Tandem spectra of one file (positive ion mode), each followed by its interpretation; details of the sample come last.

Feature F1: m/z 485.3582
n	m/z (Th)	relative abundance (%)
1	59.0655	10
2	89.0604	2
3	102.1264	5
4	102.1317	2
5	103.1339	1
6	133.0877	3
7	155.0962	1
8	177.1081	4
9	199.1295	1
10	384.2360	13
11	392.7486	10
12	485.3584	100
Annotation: Fragments with one fitting formula: 102.1264 C6H16N+, 89.0604 C4H9O2+. No formula scored well. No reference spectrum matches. Retention 1.3 min.

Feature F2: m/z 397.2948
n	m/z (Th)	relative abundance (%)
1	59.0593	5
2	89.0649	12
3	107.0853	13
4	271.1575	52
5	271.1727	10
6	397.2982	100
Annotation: Fragments with one fitting formula: 107.0853 C8H11+, 59.0593 C2H7N2+. No formula scored well. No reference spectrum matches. Retention 1.5 min.

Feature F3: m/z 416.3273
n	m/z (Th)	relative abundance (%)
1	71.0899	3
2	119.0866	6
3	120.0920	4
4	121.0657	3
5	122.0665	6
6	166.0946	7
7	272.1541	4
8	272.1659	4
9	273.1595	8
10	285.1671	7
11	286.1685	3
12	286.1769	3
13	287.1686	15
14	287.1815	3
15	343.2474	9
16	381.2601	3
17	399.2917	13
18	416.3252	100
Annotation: Best ion formula, uncertain: C23H44NO5+. The selected precursor is its M+2 isotope peak. Retention 1.6 min.

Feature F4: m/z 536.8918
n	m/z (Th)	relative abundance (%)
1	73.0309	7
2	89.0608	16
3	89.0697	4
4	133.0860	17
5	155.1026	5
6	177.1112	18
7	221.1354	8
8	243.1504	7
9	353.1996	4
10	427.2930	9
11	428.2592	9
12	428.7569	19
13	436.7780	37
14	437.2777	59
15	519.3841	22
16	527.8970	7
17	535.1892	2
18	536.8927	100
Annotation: Fragments with one fitting formula: 89.0697 C3H9N2O+, 89.0608 C4H9O2+. No formula scored well. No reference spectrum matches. Retention 1.6 min.

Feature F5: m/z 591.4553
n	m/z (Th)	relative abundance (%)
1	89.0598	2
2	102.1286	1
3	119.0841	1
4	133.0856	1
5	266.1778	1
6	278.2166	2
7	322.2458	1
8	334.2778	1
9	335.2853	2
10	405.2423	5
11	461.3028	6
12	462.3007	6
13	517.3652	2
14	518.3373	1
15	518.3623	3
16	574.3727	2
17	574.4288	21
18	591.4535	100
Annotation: Precursor loses NH3 to 574.4288. Fragments with one fitting formula: 102.1286 C6H16N+, 89.0598 C4H9O2+. No formula scored well. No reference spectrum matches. Retention 2.1 min.

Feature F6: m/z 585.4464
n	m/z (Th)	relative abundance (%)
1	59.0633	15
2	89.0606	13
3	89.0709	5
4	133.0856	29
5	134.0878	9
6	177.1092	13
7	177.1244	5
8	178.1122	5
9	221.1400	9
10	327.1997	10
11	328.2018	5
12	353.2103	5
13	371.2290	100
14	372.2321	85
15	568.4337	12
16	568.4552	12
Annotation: Best ion formula, uncertain: C32H61N2O7+. This ion alone may not settle the call. (p = 0.56). Retention 2.2 min.

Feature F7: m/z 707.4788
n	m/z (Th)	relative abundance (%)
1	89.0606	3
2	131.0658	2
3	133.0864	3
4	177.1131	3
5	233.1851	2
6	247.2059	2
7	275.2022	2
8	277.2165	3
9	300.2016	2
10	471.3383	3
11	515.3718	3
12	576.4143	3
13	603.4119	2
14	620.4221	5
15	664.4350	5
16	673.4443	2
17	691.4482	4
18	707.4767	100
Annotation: Fragments with one fitting formula: 133.0864 C6H13O3+, 89.0606 C4H9O2+. No formula scored well. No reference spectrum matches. Retention 2.4 min.

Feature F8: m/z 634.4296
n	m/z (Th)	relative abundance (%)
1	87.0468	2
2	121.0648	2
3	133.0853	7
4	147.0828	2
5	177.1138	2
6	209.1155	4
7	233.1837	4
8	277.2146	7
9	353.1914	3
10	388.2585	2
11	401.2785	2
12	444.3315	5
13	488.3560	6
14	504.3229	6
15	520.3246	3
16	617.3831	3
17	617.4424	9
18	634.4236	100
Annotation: No formula scored well. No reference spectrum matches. Retention 2.5 min.

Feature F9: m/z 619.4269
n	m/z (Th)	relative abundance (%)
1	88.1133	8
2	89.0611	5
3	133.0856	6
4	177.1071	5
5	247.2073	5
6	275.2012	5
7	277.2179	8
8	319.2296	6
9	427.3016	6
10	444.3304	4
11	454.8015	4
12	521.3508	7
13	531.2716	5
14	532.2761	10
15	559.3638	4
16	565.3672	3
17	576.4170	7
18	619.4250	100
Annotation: No formula scored well. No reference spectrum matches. Retention 2.6 min.

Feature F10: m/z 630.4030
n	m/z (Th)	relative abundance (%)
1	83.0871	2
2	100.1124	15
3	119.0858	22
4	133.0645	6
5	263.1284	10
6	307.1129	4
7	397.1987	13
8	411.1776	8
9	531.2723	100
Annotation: Fragments with one fitting formula: 119.0858 C9H11+, 100.1124 C6H14N+. No formula scored well. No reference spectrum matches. Retention 2.6 min.

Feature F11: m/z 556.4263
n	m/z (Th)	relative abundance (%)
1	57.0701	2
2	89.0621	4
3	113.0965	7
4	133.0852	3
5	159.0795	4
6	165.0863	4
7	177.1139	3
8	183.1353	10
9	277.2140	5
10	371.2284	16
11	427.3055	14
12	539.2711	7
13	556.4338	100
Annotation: Fragments with one fitting formula: 113.0965 C7H13O+, 57.0701 C4H9+. No formula scored well. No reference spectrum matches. Retention 2.7 min.

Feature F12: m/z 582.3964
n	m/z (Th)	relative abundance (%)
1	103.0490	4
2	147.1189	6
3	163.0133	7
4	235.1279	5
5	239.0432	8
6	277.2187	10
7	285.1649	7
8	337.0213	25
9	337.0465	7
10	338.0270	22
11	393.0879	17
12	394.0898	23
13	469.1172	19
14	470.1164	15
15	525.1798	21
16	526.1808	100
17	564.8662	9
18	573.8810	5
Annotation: Best ion formula, uncertain: C30H57NNaO8+. This ion alone may not settle the call. Retention 2.7 min.

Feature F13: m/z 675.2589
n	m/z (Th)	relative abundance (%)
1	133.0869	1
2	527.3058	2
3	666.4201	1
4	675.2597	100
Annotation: Best ion formula, uncertain: C33H50KO8P2+. This ion alone may not settle the call. (p = 0.70). Retention 2.7 min.

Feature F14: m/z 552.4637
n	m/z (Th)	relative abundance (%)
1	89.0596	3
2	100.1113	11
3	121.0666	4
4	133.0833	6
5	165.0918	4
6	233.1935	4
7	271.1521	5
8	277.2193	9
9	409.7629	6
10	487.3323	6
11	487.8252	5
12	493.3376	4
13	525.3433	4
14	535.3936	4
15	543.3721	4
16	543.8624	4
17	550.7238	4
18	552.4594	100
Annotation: Fragments with one fitting formula: 100.1113 C6H14N+, 89.0596 C4H9O2+. No formula scored well. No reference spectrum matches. Retention 2.7 min.

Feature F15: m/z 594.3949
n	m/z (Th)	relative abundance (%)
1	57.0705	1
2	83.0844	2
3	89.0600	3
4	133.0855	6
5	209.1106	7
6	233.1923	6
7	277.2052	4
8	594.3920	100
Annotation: Fragments with one fitting formula: 89.0600 C4H9O2+, 83.0844 C6H11+, 57.0705 C4H9+. No formula scored well. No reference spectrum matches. Retention 2.8 min.

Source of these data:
Organism or sample type: Rattus norvegicus
Material: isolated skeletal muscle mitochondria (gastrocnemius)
Strain: high capacity runner (HCR)
Treatment: 10 minutes exercise
Method: positive mode
Dataset: Metabolomics Workbench ST000671 - GNPS - LCR/HCR rat mitochondrial study
